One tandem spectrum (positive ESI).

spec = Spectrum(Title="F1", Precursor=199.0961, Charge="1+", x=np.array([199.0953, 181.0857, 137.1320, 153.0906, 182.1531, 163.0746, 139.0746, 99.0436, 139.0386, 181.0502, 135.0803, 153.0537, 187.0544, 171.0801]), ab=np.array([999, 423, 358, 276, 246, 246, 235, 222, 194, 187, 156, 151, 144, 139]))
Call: C10H15O4+; most likely C10H14O4 as [M+H]+. No structure assigned. Eluted at 142 s.
Annotated peaks: 99.0436 C5H7O2+ | 135.0803 C9H11O+ | 139.0386 C7H7O3+ | 139.0746 C8H11O2+ | 153.0537 C8H9O3+ | 153.0906 C9H13O2+ | 163.0746 C10H11O2+ | 181.0857 C10H13O3+ | 199.0953 C10H15O4+ precursor

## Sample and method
Source given for the study: environmental samples
Instrument: LTQ Orbitrap Elite
Material: sea spray aerosol on filter
Data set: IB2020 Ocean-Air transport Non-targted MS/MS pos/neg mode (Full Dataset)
